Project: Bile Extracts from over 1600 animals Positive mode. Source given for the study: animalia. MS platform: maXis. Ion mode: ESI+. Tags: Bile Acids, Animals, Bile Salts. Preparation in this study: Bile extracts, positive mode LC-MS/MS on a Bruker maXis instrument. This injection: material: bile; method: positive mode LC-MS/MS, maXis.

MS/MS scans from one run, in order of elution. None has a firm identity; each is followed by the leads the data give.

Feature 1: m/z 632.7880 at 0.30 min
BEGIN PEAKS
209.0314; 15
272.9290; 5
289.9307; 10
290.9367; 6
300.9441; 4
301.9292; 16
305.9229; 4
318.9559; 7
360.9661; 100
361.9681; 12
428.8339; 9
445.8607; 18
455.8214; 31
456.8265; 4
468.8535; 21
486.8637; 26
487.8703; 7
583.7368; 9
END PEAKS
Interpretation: Likely inorganic or metal-containing ion.

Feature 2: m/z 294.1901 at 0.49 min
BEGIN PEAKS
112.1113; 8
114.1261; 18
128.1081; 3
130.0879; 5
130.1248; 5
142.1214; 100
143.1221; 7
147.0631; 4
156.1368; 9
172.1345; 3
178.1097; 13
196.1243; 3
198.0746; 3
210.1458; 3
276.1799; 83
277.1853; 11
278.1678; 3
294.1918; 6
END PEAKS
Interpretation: Precursor loses H2O to 276.1799, C6H12O6 to 114.1261. Tentative formulas, best first: C13H28NO6+, score 0.84. Top candidate: [M+H]+ of C13H27NO6. Under C13H28NO6+: peaks explained: 276.1799 C13H26NO5+, 156.1368 C9H18NO+, 142.1214 C8H16NO+, 114.1261 C7H16N+, 112.1113 C7H14N+. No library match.

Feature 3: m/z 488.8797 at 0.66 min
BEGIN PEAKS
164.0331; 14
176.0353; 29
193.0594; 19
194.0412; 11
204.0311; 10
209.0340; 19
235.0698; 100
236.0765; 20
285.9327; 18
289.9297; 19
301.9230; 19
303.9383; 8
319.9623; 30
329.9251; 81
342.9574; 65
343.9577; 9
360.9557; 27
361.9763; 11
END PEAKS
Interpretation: Likely inorganic or metal-containing ion.

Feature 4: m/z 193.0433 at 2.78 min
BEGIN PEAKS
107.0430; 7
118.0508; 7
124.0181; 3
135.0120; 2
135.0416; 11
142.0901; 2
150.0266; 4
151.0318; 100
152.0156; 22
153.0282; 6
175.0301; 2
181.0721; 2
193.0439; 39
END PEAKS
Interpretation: Precursor loses C2H2O to 151.0318. Tentative formulas, best first: C9H9N2OS+, score 0.81. Top candidate: [M+H]+ of C9H8N2OS. Under C9H9N2OS+: fragments: 152.0156 C7H6NOS+, 151.0318 C7H7N2S+. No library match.

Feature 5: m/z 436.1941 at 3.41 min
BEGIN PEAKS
98.0972; 7 "C6H12N+"
116.0689; 5 "C5H10NO2+"
116.1064; 9 "C6H14NO+"
141.0175; 4 "C6H5O4+"
141.0699; 10 "C11H9+"
143.0461; 5
145.0677; 5
155.0861; 17 "C12H11+"
157.0632; 9 "C11H9O+"
165.0698; 4 "C13H9+"
183.0790; 49 "C13H11O+"
184.0846; 7
218.1068; 7
260.0975; 11
260.1624; 100 "C16H22NO2+"
261.1681; 15
263.0481; 4
357.1411; 5
END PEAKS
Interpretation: Likely Propranolol glucuronide, CC(C)NCC(COc1cccc2ccccc12)OC1OC(C(=O)O)C(O)C(O)C1O or a close isomer (C22H29NO8, [M+H]+).
Ranked candidates for C22H29NO8 [M+H]+: Propranolol glucuronide, CC(C)NCC(COc1cccc2ccccc12)OC1OC(C(=O)O)C(O)C(O)C1O, p=0.74; something else, p=0.26

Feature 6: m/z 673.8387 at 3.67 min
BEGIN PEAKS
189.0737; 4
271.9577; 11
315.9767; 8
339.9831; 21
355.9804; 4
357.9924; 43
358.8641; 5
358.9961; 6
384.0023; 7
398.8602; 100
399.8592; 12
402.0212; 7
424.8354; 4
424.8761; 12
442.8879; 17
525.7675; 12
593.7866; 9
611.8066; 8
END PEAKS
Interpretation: Likely inorganic or metal-containing ion.

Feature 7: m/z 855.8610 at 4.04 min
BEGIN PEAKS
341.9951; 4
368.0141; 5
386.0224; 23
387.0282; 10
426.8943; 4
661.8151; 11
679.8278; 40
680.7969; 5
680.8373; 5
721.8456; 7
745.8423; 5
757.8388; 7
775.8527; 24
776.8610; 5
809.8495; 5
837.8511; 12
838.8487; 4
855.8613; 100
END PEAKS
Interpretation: Precursor loses H2O to 837.8511, CH2O2 to 809.8495, C6H8O6 to 679.8278. No confident formula. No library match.

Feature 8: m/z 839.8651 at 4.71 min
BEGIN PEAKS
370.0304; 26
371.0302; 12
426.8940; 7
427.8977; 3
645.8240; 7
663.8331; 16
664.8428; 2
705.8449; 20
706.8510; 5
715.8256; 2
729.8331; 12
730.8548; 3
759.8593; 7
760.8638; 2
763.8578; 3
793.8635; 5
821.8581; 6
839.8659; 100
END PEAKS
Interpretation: Precursor loses H2O to 821.8581, CH2O2 to 793.8635, C6H8O6 to 663.8331. No confident formula. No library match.

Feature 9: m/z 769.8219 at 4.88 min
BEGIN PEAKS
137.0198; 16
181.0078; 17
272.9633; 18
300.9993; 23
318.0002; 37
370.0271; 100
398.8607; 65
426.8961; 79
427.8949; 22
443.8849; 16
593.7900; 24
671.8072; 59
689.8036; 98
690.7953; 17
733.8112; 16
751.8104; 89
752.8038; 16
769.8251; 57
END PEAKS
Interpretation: Precursor loses H2O to 751.8104, C6H8O6 to 593.7900. No confident formula. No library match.

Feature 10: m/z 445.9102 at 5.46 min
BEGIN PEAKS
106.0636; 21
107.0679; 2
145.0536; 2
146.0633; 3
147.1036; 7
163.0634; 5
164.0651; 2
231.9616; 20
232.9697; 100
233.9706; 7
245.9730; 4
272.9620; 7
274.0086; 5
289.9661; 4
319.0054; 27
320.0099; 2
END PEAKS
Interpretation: Tentative formulas, best first: C13H9BrN3O6S2+, score 0.11. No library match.

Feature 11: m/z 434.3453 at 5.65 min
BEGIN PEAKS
116.0722; 3
124.0721; 5
129.0535; 4
142.0867; 15 "C7H12NO2+"
149.1321; 3
159.1133; 3
160.0969; 29 "C7H14NO3+"
178.1077; 100 "C7H16NO4+"
179.1118; 8
196.1185; 73 "C7H18NO5+"
197.1222; 10
213.1632; 3
215.1832; 3
339.2683; 4
415.2965; 3
416.3402; 26 "C23H46NO5+ (H2O lost)"
417.3358; 7
434.3466; 66 "C23H48NO6+ precursor"
END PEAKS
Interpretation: [M+H]+ of C23H47NO6; a weak lead is CCCCCCCCCCCCCCCC(=O)N(C)CC(O)C(O)C(O)C(O)CO or something close to it. Likely class: Fatty Acyls.
Ranked candidates for C23H47NO6 [M+H]+: CCCCCCCCCCCCCCCC(=O)N(C)CC(O)C(O)C(O)C(O)CO, p=0.62; something else, p=0.38

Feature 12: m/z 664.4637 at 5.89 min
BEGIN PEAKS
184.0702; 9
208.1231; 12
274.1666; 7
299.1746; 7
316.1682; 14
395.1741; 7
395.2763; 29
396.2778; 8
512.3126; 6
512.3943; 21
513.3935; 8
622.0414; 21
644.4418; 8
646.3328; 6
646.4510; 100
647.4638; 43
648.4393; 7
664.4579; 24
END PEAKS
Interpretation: Precursor loses H2O to 646.4510. Tentative formulas, best first: C40H62N3O5+, score 0.12. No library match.

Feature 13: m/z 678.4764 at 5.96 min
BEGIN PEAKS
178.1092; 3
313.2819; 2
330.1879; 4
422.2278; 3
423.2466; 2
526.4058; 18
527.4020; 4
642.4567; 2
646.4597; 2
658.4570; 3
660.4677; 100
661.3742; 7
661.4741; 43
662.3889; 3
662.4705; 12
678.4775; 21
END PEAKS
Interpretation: Precursor loses H2O to 660.4677. No confident formula. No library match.

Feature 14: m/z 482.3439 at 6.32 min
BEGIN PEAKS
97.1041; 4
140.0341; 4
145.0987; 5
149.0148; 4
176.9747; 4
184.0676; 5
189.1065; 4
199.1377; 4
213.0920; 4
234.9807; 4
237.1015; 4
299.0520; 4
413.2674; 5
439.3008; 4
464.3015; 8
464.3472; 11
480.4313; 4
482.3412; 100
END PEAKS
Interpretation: Ion formula C25H49NNaO6+; adduct and structure open. This ion alone may not settle the call.

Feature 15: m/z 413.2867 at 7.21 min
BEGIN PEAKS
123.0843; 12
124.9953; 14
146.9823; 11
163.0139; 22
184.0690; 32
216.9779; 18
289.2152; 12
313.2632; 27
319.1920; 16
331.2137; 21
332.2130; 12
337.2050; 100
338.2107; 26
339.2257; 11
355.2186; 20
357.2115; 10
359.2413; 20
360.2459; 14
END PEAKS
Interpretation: No confident formula. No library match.

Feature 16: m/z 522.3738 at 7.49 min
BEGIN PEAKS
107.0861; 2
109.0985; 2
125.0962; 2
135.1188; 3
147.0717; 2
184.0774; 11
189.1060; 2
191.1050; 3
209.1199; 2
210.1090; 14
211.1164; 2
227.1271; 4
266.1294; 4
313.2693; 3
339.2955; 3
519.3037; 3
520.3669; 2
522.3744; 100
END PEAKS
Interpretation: Fragments with one fitting formula: 107.0861 C8H11+. No confident formula. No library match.

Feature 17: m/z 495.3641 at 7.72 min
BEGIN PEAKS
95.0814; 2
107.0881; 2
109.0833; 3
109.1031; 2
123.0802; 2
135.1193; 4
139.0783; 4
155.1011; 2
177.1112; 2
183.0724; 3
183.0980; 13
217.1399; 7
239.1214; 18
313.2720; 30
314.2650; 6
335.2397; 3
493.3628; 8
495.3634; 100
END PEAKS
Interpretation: Ion formula C27H52NaO6+; adduct and structure open. This ion alone may not settle the call.

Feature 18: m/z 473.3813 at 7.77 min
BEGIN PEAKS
95.0826; 9
97.1016; 16 "C7H13+"
101.0965; 4
107.0851; 7 "C8H11+"
109.0982; 9
123.1185; 4
125.0953; 22 "C8H13O+"
143.1068; 3
199.1327; 8 "C11H19O3+"
217.1430; 94 "C11H21O4+"
218.1467; 9
239.2370; 20 "C16H31O+"
240.2400; 6
257.2430; 9
313.2717; 100 "C19H37O3+"
314.2750; 15
455.3696; 49 "C27H51O5+ (H2O lost)"
456.3739; 18
END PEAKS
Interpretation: Ion formula probably C27H53O6+.

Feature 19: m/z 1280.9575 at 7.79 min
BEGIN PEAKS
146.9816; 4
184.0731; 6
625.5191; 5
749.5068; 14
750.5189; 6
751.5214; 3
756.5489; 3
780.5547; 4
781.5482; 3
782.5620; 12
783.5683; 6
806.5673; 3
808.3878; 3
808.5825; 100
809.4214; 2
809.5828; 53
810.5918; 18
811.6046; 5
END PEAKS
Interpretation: Tentatively the lipid PC O-26:2 (C34H66NO7P, [2M+NH4]+). This ion alone may not settle the call.

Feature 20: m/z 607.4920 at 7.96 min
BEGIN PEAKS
95.0881; 16
107.0875; 12
109.0998; 12 "C8H13+"
121.1007; 12 "C9H13+"
147.1171; 22 "C11H15+"
151.1085; 15
165.1264; 12 "C11H17O+"
179.1439; 18 "C12H19O+"
227.1237; 18
231.2083; 13 "C17H27+"
249.2227; 16 "C17H29O+"
277.2168; 100 "C18H29O2+"
278.2207; 13
313.2726; 71 "C19H37O3+"
314.2719; 13
351.2510; 30 "C21H35O4+"
589.4825; 17 "C37H65O5+ (H2O lost)"
607.4897; 27 "C37H67O6+ precursor"
END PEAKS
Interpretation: Ion formula probably C37H67O6+.

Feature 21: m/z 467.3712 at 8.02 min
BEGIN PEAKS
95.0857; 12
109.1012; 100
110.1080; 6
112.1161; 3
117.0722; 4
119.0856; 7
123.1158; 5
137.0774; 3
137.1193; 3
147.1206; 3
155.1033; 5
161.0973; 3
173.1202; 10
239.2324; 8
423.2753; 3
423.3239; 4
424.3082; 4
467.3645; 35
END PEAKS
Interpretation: Fragments with one fitting formula: 119.0856 C9H11+, 95.0857 C7H11+. No confident formula. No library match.

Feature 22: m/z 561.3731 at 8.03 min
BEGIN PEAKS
249.1084; 12 "C12H18NaO4+"
250.1150; 1
305.1339; 4
313.2727; 1 "C19H37O3+"
559.3477; 1
561.3730; 100 "C31H54NaO7+ precursor"
END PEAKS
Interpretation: Ion formula probably C31H54NaO7+.

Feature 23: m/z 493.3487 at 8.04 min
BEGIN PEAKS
109.0972; 11
110.1085; 5
121.0832; 8
121.1005; 5 "C9H13+"
135.1115; 6
138.0985; 5
163.1389; 5
181.0827; 16 "C8H14NaO3+"
212.2394; 8
265.2504; 5
273.2541; 5
311.2630; 5
326.2170; 5
384.3330; 5
401.3439; 6 "C27H45O2+ (H5NaO4 lost)"
475.3658; 6
493.3510; 100 "C27H50NaO6+ precursor"
END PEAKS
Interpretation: Ion formula probably C27H50NaO6+. This scan alone may not settle the call.

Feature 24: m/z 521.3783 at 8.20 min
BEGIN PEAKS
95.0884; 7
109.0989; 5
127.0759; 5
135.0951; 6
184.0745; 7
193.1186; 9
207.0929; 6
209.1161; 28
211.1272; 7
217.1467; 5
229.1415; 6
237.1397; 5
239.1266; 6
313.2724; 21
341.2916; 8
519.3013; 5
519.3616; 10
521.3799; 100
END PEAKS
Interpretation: Tentative formulas, best first: C26H53N2O8+, score 0.15. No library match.

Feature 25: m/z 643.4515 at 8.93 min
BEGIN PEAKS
313.2697; 2 "C19H37O3+"
314.2716; 1
331.1851; 18 "C18H28NaO4+"
332.1848; 3
333.2014; 4
335.2155; 2 "C18H32NaO4+"
387.2118; 4 "C21H32NaO5+"
388.2135; 1
389.2320; 2
391.2423; 1 "C21H36NaO5+"
559.3367; 1
559.3932; 3
629.4609; 1
641.4618; 1
643.4515; 100 "C37H64NaO7+ precursor"
END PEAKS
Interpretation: Ion formula probably C37H64NaO7+.
